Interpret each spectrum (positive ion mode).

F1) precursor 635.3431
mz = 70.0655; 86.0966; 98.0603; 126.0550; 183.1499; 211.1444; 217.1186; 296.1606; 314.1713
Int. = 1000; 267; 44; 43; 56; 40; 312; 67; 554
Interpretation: Fragments: 314.1713 C14H24N3O5+, 217.1186 C9H17N2O4+, 86.0966 C5H12N+, 70.0655 C4H8N+. Ion formula probably C30H47N6O9+. Confidence 0.89. Elutes at 4.8 min.

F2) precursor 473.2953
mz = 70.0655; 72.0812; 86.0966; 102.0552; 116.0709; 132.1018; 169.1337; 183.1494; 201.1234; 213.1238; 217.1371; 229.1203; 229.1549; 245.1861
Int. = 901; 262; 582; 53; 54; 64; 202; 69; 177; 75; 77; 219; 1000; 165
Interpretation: C22H41N4O7+; most likely C22H40N4O7 as [M+H]+. No structure assigned. A better scan would help confirm this. Confidence 0.75. Elutes at 4.8 min.

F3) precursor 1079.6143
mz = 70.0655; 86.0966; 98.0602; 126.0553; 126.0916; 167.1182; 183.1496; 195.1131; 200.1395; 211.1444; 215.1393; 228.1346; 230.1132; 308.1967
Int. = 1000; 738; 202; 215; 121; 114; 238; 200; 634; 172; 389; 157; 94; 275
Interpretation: Main product ions: 86.0966 C5H12N+, 70.0655 C4H8N+. [M+H]+ of C49H82N12O15; a weak lead is CCC(C)C(NC(=O)C(N)CC(N)=O)C(=O)N1CCCC1C(=O)N1CCCC1C(=O)NC(CC(C)C)C(=O)NC(C(=O)NC(CCC(N)=O)C(=O)NC(C(=O)N1CCCC1C(=O)NC(C(=O)O)C(C)C)C(C)O)C(C)O or something close to it. Confidence 0.52. Elutes at 5.2 min.
Structure candidates for C49H82N12O15 [M+H]+, most likely first: CCC(C)C(NC(=O)C(N)CC(N)=O)C(=O)N1CCCC1C(=O)N1CCCC1C(=O)NC(CC(C)C)C(=O)NC(C(=O)NC(CCC(N)=O)C(=O)NC(C(=O)N1CCCC1C(=O)NC(C(=O)O)C(C)C)C(C)O)C(C)O: 25%; something else: 75%

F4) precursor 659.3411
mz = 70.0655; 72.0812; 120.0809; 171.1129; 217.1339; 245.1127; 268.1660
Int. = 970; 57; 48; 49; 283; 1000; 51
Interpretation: Likely CC(NC(=O)C(N)C(C)C)C(=O)N1CCCC1C(=O)NC(Cc1ccccc1)C(=O)N1CCCC1C(=O)NC(CCC(=O)O)C(=O)O or a close isomer (C32H46N6O9, [M+H]+). Confidence 0.74. Elutes at 4.6 min.
Structure candidates for C32H46N6O9 [M+H]+, most likely first: CC(NC(=O)C(N)C(C)C)C(=O)N1CCCC1C(=O)NC(Cc1ccccc1)C(=O)N1CCCC1C(=O)NC(CCC(=O)O)C(=O)O: 74%; something else: 26%

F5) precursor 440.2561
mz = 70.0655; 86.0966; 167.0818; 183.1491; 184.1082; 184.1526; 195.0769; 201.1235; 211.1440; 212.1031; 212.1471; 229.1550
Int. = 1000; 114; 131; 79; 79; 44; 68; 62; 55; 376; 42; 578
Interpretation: Tentative formulas, best first: C25H34N3O4+ 0.08. Small ions: 167.0818 C8H11N2O2+, 86.0966 C5H12N+, 70.0655 C4H8N+. Often a marker: 70.0655 (proline immonium); isomers are possible. Elutes at 4.9 min.

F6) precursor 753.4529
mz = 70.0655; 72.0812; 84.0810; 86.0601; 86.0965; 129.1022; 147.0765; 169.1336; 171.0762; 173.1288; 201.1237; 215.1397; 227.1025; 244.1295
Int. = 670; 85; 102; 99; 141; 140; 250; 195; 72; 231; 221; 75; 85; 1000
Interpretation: Small ions: 173.1288 C8H17N2O2+, 147.0765 C5H11N2O3+, 70.0655 C4H8N+. Often a marker: 70.0655 (proline immonium); isomers are possible. Elutes at 4.6 min.

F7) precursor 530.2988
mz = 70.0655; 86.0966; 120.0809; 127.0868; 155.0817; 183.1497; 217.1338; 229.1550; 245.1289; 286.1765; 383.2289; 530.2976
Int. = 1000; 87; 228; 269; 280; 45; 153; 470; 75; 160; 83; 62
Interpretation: [M+H]+ of C27H39N5O6; a weak lead is CCC(C)C(NC(=O)C1CCCN1C(=O)CNC(=O)C1CCCN1C(=O)C(N)Cc1ccccc1)C(=O)O or something close to it. Class: Polypeptides. Confidence 0.53. Elutes at 4.9 min.
Structure candidates for C27H39N5O6 [M+H]+, most likely first: CCC(C)C(NC(=O)C1CCCN1C(=O)CNC(=O)C1CCCN1C(=O)C(N)Cc1ccccc1)C(=O)O: 40%; CC(C)CC(NC(=O)C1CCCN1C(=O)CNC(=O)C1CCCN1C(=O)C(N)Cc1ccccc1)C(=O)O (in silico): 4%; something else: 56%

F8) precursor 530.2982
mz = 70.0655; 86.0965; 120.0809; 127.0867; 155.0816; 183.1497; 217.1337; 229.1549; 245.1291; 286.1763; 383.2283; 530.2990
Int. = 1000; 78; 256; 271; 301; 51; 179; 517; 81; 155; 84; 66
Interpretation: [M+H]+ of C27H39N5O6; a weak lead is CCC(C)C(NC(=O)C1CCCN1C(=O)CNC(=O)C1CCCN1C(=O)C(N)Cc1ccccc1)C(=O)O or something close to it. Confidence 0.53. Elutes at 5.1 min.
Structure candidates for C27H39N5O6 [M+H]+, most likely first: CCC(C)C(NC(=O)C1CCCN1C(=O)CNC(=O)C1CCCN1C(=O)C(N)Cc1ccccc1)C(=O)O: 40%; CC(C)CC(NC(=O)C1CCCN1C(=O)CNC(=O)C1CCCN1C(=O)C(N)Cc1ccccc1)C(=O)O (in silico): 4%; something else: 56%

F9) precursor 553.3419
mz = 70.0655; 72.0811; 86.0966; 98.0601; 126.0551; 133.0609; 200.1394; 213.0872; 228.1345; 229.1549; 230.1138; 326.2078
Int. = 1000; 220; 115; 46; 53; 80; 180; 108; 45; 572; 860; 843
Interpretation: Tentative formulas, best first: C28H49N4O5S+ 0.29. Small ions: 86.0966 C5H12N+, 72.0811 C4H10N+, 70.0655 C4H8N+. Often a marker: 70.0655 (proline immonium); isomers are possible. Elutes at 4.6 min.

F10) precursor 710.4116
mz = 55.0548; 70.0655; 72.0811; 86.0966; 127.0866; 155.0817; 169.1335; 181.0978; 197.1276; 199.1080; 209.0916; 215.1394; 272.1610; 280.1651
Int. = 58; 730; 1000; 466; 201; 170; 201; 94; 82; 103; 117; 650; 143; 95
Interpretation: Likely CC(C)CC(NC(=O)C(NC(=O)C1CCCN1C(=O)C(N)CCC(=O)O)C(C)C)C(=O)NCC(=O)N1CCCC1C(=O)NC(C(=O)O)C(C)C or a close isomer (C33H55N7O10, [M+H]+). Confidence 0.74. Elutes at 4.8 min.
Structure candidates for C33H55N7O10 [M+H]+, most likely first: CC(C)CC(NC(=O)C(NC(=O)C1CCCN1C(=O)C(N)CCC(=O)O)C(C)C)C(=O)NCC(=O)N1CCCC1C(=O)NC(C(=O)O)C(C)C: 74%; something else: 26%

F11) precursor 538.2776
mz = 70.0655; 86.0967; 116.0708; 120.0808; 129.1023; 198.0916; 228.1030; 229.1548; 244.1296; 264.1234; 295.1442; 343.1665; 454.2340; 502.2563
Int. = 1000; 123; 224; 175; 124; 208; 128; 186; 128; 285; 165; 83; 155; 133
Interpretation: Ion formula probably C26H40N3O9+. Confidence 0.58. Elutes at 4.7 min.
Structure candidates for C26H39N3O9 [M+H]+, most likely first: CC(C)CC(NC(=O)C1CCCN1C(=O)C(Cc1ccccc1)NCC(=O)C(O)C(O)C(O)CO)C(=O)O (in silico): 6%; CCC(C)C(NC(=O)C1CCCN1C(=O)C(Cc1ccccc1)NCC(=O)C(O)C(O)C(O)CO)C(=O)O (in silico): 5%; something else: 89%

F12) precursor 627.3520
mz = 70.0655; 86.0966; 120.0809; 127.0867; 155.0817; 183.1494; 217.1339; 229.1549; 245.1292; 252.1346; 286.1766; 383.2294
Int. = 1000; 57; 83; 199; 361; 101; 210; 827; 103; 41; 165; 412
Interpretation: Fragment formulas: 229.1549 C11H21N2O3+, 70.0655 C4H8N+. Likely Isoleucine, L-prolyl-phenylalanyl-prolylglycyl-prolyl-, CCC(C)C(NC(=O)C1CCCN1C(=O)CNC(=O)C1CCCN1C(=O)C(Cc1ccccc1)NC(=O)C1CCCN1)C(=O)O or a close isomer (C32H46N6O7, [M+H]+). Class: Polypeptides. Confidence 0.74. Elutes at 5.2 min.
Structure candidates for C32H46N6O7 [M+H]+, most likely first: Isoleucine, L-prolyl-phenylalanyl-prolylglycyl-prolyl-, CCC(C)C(NC(=O)C1CCCN1C(=O)CNC(=O)C1CCCN1C(=O)C(Cc1ccccc1)NC(=O)C1CCCN1)C(=O)O: 74%; something else: 26%

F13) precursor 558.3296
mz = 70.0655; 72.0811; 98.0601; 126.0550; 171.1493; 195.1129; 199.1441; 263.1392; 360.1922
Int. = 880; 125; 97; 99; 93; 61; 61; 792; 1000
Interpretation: Fragments: 360.1922 C19H26N3O4+, 70.0655 C4H8N+. Likely CC(C)C(N)C(=O)NC(C(=O)N1CCCC1C(=O)N1CCCC1C(=O)NC(Cc1ccccc1)C(=O)O)C(C)C or a close isomer (C29H43N5O6, [M+H]+). Confidence 0.77. Elutes at 5.0 min.
Structure candidates for C29H43N5O6 [M+H]+, most likely first: CC(C)C(N)C(=O)NC(C(=O)N1CCCC1C(=O)N1CCCC1C(=O)NC(Cc1ccccc1)C(=O)O)C(C)C: 77%; something else: 23%

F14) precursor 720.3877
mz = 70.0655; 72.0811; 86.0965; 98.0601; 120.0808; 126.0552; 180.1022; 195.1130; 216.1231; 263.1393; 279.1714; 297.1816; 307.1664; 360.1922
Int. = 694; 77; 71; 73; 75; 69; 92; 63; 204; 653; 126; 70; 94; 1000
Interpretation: Small ions: 120.0808 C8H10N+, 72.0811 C4H10N+, 70.0655 C4H8N+. Often a marker: 70.0655 (proline immonium); isomers are possible. Elutes at 4.9 min.

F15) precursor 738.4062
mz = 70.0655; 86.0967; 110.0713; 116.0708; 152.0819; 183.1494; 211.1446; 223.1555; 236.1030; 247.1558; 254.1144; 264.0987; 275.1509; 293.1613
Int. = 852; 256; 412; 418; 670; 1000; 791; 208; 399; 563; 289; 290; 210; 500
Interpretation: C34H56N7O11+; most likely C34H55N7O11 as [M+H]+. No structure assigned. Confidence 0.76. Elutes at 4.8 min.
Structure candidates for C34H55N7O11 [M+H]+, most likely first: CC(C)CC(NC(=O)C1CCCN1C(=O)C(CC(C)C)NC(=O)C(Cc1cnc[nH]1)NCC(=O)C(O)C(O)C(O)CO)C(=O)N1CCCC1C(=O)O (in silico): 13%; something else: 87%

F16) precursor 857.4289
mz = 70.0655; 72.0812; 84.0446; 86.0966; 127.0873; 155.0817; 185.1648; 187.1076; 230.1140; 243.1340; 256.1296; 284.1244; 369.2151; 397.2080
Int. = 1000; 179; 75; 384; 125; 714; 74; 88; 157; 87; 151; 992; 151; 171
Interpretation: Small ions: 155.0817 C7H11N2O2+, 86.0966 C5H12N+, 70.0655 C4H8N+. Often a marker: 86.0966 (leucine or isoleucine immonium), 70.0655 (proline immonium); isomers are possible. Elutes at 4.7 min.

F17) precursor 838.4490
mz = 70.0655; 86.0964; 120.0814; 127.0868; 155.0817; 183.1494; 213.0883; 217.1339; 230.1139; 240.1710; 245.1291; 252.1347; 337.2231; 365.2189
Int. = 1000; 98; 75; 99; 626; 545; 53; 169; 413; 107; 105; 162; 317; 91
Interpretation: [M+H]+ of C41H59N9O10; a weak lead is CCC(C)C(NC(=O)C1CCCN1C(=O)CNC(=O)C1CCCN1C(=O)C(Cc1ccccc1)NC(=O)C1CCCN1)C(=O)N1CCCC1C(=O)NC(CC(N)=O)C(=O)O or something close to it. Confidence 0.51. Elutes at 5.1 min.
Structure candidates for C41H59N9O10 [M+H]+, most likely first: CCC(C)C(NC(=O)C1CCCN1C(=O)CNC(=O)C1CCCN1C(=O)C(Cc1ccccc1)NC(=O)C1CCCN1)C(=O)N1CCCC1C(=O)NC(CC(N)=O)C(=O)O: 42%; CC(C)CC(NC(=O)C1CCCN1C(=O)CNC(=O)C1CCCN1C(=O)C(Cc1ccccc1)NC(=O)C1CCCN1)C(=O)N1CCCC1C(=O)NC(CC(N)=O)C(=O)O (in silico): 3%; something else: 55%

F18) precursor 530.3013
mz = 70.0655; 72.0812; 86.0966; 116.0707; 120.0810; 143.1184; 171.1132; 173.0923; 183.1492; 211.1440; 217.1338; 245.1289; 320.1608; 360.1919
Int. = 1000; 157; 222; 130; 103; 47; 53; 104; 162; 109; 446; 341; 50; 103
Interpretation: Tentative formulas, best first: C32H40N3O4+ 0.24. Small ions: 86.0966 C5H12N+, 72.0812 C4H10N+, 70.0655 C4H8N+. Often a marker: 86.0966 (leucine or isoleucine immonium), 70.0655 (proline immonium); isomers are possible. Elutes at 4.7 min.

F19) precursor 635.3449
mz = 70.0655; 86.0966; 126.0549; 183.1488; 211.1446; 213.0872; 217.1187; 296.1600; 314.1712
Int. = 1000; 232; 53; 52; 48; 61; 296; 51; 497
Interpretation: Tentative formulas, best first: C35H47N4O7+ 0.10. Small ions: 126.0549 C6H8NO2+, 86.0966 C5H12N+, 70.0655 C4H8N+. Often a marker: 86.0966 (leucine or isoleucine immonium), 70.0655 (proline immonium); isomers are possible. Elutes at 4.8 min.

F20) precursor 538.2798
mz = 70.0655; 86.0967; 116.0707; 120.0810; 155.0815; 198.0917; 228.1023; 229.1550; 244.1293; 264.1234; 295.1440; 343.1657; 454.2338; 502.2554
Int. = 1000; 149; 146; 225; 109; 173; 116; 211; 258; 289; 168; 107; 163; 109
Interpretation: Small ions: 120.0810 C8H10N+, 86.0967 C5H12N+, 70.0655 C4H8N+. Often a marker: 120.0810 (phenylalanine immonium), 70.0655 (proline immonium); isomers are possible. Elutes at 4.6 min.

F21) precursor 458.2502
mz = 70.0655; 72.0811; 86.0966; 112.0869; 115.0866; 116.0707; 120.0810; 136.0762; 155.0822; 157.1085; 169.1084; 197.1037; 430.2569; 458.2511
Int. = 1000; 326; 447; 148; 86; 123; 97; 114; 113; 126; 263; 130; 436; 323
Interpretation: Fragment formulas: 86.0966 C5H12N+, 70.0655 C4H8N+. C22H32N7O4+; most likely C22H31N7O4 as [M+H]+. No structure assigned. Class: Carboxylic acids and derivatives. Confidence 0.76. Elutes at 4.6 min.
Structure candidates for C22H31N7O4 [M+H]+, most likely first: N=C(N)NCCCC1NC(=O)CNC(=O)C2CCCN2C(=O)C(Cc2ccccc2)NC1=O (in silico): 10%; N=C(N)NCCCC1NC(=O)C(Cc2ccccc2)NC(=O)C2CCCN2C(=O)CNC1=O (in silico): 3%; something else: 87%

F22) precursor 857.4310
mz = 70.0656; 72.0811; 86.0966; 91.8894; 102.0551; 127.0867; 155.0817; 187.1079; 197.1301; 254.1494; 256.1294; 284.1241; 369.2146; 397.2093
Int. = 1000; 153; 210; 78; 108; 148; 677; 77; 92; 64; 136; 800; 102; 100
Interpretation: Small ions: 155.0817 C7H11N2O2+, 86.0966 C5H12N+, 70.0656 C4H8N+. Often a marker: 86.0966 (leucine or isoleucine immonium), 70.0656 (proline immonium); isomers are possible. Elutes at 4.8 min.

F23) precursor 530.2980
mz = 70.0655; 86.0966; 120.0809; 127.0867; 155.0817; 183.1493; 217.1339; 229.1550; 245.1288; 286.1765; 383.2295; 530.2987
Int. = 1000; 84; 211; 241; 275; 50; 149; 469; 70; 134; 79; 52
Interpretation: Fragments: 229.1550 C11H21N2O3+, 70.0655 C4H8N+. [M+H]+ of C27H39N5O6; a weak lead is CCC(C)C(NC(=O)C1CCCN1C(=O)CNC(=O)C1CCCN1C(=O)C(N)Cc1ccccc1)C(=O)O or something close to it. Confidence 0.53. Elutes at 5.0 min.
Structure candidates for C27H39N5O6 [M+H]+, most likely first: CCC(C)C(NC(=O)C1CCCN1C(=O)CNC(=O)C1CCCN1C(=O)C(N)Cc1ccccc1)C(=O)O: 40%; CC(C)CC(NC(=O)C1CCCN1C(=O)CNC(=O)C1CCCN1C(=O)C(N)Cc1ccccc1)C(=O)O (in silico): 4%; something else: 56%

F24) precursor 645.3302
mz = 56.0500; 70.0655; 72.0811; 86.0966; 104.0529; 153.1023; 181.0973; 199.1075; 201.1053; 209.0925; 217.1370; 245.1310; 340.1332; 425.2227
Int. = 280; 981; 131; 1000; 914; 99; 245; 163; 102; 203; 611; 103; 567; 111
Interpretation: Ion formula probably C28H49N6O9S+. Confidence 0.59. Elutes at 4.7 min.
Structure candidates for C28H48N6O9S [M+H]+, most likely first: CCC(C)C(NC(=O)C(CCSC)NC(=O)C1CCCN1C(=O)C(N)CCC(=O)O)C(=O)NCC(=O)NC(C(=O)O)C(C)C: 19%; something else: 81%

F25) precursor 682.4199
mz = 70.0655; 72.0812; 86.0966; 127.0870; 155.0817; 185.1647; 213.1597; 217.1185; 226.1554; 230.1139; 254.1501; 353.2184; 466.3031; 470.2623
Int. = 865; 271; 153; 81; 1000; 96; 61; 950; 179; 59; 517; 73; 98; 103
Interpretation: Small ions: 155.0817 C7H11N2O2+, 72.0812 C4H10N+, 70.0655 C4H8N+. Often a marker: 70.0655 (proline immonium); isomers are possible. Elutes at 4.6 min.

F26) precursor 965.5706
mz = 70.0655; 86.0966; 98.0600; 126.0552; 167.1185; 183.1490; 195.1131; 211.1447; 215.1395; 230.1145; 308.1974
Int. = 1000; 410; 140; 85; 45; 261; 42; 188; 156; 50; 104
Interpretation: Assigned ions: 211.1447 C11H19N2O2+, 183.1490 C10H19N2O+, 86.0966 C5H12N+, 70.0655 C4H8N+. Ion formula probably C45H77N10O13+. Confidence 0.61. Elutes at 5.1 min.
Structure candidates for C45H76N10O13 [M+H]+, most likely first: CCC(C)C(N)C(=O)N1CCCC1C(=O)N1CCCC1C(=O)NC(CC(C)C)C(=O)NC(C(=O)NC(CCC(N)=O)C(=O)NC(C(=O)N1CCCC1C(=O)NC(C(=O)O)C(C)C)C(C)O)C(C)O: 12%; something else: 88%

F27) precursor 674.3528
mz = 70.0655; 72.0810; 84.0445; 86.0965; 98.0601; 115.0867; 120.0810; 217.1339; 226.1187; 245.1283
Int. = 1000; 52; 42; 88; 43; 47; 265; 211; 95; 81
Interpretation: Assigned ions: 226.1187 C10H16N3O3+, 217.1339 C13H17N2O+, 120.0810 C8H10N+, 70.0655 C4H8N+. [M+H]+ of C32H47N7O9; a weak lead is CC(C)C(NC(=O)C(CO)NC(=O)C(CCC(N)=O)NC(=O)C1CCCN1C(=O)C1CCCN1C(=O)C(N)Cc1ccccc1)C(=O)O or something close to it. Confidence 0.69. Elutes at 4.6 min.
Structure candidates for C32H47N7O9 [M+H]+, most likely first: CC(C)C(NC(=O)C(CO)NC(=O)C(CCC(N)=O)NC(=O)C1CCCN1C(=O)C1CCCN1C(=O)C(N)Cc1ccccc1)C(=O)O: 69%; something else: 31%

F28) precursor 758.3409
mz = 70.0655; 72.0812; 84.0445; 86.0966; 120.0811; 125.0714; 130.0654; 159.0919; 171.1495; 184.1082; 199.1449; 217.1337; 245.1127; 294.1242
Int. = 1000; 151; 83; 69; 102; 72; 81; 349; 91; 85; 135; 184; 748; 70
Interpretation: Small ions: 159.0919 C10H11N2+, 72.0812 C4H10N+, 70.0655 C4H8N+. Often a marker: 159.0919 (tryptophan immonium), 70.0655 (proline immonium); isomers are possible. Elutes at 4.8 min.

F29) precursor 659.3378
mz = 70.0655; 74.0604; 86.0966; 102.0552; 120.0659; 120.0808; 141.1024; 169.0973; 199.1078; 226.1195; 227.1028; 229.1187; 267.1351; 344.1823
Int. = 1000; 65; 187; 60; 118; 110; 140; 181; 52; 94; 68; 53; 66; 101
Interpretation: Ion formula probably C32H47N6O9+. Confidence 0.59. Elutes at 5.1 min.

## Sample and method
Sample origin: Bacteroides thetaiotaomicron
Acquired on: Q Exactive
Preparation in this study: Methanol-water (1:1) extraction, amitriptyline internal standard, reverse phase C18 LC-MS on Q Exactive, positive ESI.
This injection: material: culture supernatant; strain: VPI-5482; extract: methanol-water (1:1); setting: anaerobic; treatment: phloretin; time: 6 h; medium: diluted BHI; method: C18 reverse phase, positive ESI, Q Exactive; dose: 10 uL
Project: Bacteroides thetaiotaomicron
Accession: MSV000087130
